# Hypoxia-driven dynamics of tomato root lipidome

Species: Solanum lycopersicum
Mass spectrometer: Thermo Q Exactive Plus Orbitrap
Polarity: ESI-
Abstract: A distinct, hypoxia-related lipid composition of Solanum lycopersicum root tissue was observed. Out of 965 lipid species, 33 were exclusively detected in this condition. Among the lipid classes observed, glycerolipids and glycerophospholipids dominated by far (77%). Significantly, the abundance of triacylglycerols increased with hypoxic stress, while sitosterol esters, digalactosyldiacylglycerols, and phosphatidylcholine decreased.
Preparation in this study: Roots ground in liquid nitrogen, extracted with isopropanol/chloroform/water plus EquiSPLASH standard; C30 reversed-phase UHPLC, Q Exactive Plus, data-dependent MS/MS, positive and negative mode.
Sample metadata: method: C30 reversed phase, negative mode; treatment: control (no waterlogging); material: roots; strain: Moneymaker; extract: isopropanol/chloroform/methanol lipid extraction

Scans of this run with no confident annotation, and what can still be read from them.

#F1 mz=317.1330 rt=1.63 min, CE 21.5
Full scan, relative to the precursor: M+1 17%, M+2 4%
317.1331 29 precursor
275.1226 81 C15H19N2OS- loss of C2H2O
219.0593 100 C11H11N2OS- loss of C6H10O
162.0239 2
Interpretation: Likely formula C17H22N2O2S ([M-H]-, ion C17H21N2O2S-). (p = 0.83)

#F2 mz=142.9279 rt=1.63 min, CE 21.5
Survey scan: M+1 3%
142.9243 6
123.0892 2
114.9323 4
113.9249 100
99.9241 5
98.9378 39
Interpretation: Reads as inorganic or metal-containing ion. (p = 0.80)

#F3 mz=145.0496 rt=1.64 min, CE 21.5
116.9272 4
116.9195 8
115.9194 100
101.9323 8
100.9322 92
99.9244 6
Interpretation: Reads as inorganic or metal-containing ion. (p = 0.80) The spectrum may be mixed.

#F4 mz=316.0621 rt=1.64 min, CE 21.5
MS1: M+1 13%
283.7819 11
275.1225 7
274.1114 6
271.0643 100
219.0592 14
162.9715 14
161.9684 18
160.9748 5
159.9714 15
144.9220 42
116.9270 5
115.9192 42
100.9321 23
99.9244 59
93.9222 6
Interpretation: Reads as inorganic or metal-containing ion. (p = 0.80)

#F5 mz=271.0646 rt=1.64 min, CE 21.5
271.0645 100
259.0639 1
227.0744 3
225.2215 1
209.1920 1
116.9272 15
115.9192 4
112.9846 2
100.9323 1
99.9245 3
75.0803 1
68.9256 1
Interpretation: Reads as inorganic or metal-containing ion. (p = 0.80)

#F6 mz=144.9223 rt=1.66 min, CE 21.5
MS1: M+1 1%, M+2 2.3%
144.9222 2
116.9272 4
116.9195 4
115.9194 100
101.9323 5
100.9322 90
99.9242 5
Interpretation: Reads as inorganic or metal-containing ion. (p = 0.80)

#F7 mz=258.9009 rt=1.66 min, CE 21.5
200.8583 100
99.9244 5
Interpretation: Reads as inorganic or metal-containing ion. This scan alone may not settle the call. (p = 0.78)

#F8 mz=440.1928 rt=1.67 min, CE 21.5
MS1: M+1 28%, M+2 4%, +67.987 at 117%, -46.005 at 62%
395.1534 3
394.1869 18 C20H28NO7- loss of CH2O2
377.1448 3
334.2076 3
334.1664 100 C18H24NO5- loss of C3H6O4
326.0611 7
294.1713 3
200.0946 2
164.0354 4
163.0325 8
144.9220 5
115.9193 4
112.9840 6
100.9316 2
99.9245 3
Interpretation: Ion formula probably C21H30NO9-. This scan alone may not settle the call. (p = 0.72)

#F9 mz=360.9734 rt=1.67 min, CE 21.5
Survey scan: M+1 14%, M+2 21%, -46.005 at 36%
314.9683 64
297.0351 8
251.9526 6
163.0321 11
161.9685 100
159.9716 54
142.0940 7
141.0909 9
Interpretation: The ion is C14H10Cl3N2O3-. What was isolated is the M+2 isotope of that ion.

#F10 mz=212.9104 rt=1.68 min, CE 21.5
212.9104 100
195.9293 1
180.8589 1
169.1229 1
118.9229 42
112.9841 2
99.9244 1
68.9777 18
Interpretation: Reads as inorganic or metal-containing ion. (p = 0.80)

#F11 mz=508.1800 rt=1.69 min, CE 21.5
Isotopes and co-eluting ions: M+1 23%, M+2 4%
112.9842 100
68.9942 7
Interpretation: Ion formula probably C22H29F3NO9-. Another ion of the same compound would help confirm this.

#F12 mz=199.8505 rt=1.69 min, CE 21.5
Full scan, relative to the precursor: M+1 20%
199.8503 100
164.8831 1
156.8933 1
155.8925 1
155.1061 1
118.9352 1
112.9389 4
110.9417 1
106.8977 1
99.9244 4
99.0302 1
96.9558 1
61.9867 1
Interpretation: Reads as inorganic or metal-containing ion. (p = 0.80)

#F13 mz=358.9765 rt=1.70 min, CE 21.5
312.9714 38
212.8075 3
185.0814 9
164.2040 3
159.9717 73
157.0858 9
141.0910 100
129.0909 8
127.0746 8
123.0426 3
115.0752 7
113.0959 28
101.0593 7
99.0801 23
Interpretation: Ion formula probably C14H10Cl3N2O3-. The spectrum may be mixed.

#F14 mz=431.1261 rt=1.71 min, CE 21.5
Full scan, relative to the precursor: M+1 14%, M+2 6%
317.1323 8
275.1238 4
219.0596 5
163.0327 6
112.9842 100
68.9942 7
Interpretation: Ion formula probably C19H22F3N2O4S-. Another ion of the same compound would help confirm this.

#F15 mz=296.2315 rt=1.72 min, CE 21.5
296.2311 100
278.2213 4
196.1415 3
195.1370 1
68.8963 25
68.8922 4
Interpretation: The ion is C18H31O3-. What was isolated is the M+1 isotope of that ion.

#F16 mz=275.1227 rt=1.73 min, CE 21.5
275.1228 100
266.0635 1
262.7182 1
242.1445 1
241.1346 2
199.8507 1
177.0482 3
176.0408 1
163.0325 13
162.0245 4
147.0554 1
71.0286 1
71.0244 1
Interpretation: Likely formula C15H20N2OS ([M-H]-, ion C15H19N2OS-).

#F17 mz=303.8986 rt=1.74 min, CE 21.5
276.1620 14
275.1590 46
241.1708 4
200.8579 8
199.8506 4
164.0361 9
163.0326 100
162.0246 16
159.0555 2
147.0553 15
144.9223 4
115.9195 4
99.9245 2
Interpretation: Reads as inorganic or metal-containing ion. This scan alone may not settle the call. (p = 0.78) The spectrum may be mixed.

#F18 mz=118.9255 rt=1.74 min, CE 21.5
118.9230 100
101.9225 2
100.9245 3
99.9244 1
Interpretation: Reads as inorganic or metal-containing ion. (p = 0.80)

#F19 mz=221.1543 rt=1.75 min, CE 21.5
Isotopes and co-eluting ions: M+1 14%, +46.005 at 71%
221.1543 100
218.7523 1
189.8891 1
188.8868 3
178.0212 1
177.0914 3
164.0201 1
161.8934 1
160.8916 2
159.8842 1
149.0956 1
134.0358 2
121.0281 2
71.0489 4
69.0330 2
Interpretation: Ion formula probably C14H21O2-. This scan alone may not settle the call.

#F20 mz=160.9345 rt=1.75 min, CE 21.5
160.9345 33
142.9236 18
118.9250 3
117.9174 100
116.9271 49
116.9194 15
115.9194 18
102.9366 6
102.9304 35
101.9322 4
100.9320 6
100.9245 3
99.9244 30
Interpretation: Reads as inorganic or metal-containing ion. (p = 0.80) The spectrum may be mixed.

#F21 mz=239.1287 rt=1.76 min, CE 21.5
239.1286 22 precursor
223.0282 9
195.1748 10
195.1385 100 C12H19O2- loss of CO2
167.1634 3
154.0626 16 C8H10O3-•
141.0924 3
112.9841 3
102.0629 3
101.0594 6
76.0457 2
71.0627 3
71.0594 5
71.0563 5
71.0516 9
Interpretation: Likely formula C13H20O4 ([M-H]-, ion C13H19O4-). This scan alone may not settle the call. (p = 0.78)

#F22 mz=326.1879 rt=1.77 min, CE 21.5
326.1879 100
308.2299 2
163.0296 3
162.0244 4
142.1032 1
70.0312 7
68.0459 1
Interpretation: Ion formula probably C18H29O3S-. What was isolated is the M+1 isotope of that ion.

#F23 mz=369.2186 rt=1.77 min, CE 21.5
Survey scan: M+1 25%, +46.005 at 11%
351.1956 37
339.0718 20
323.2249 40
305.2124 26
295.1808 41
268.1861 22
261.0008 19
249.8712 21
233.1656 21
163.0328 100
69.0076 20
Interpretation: Ion formula probably C22H29N2O3-. This scan alone may not settle the call.

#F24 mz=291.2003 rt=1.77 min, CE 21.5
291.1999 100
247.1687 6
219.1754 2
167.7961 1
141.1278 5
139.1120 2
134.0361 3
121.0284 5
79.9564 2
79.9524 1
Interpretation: Ion formula probably C15H31O3S-.

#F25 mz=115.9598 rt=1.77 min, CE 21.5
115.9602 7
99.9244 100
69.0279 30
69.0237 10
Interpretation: Reads as inorganic or metal-containing ion. This scan alone may not settle the call. (p = 0.78) The spectrum may be mixed.
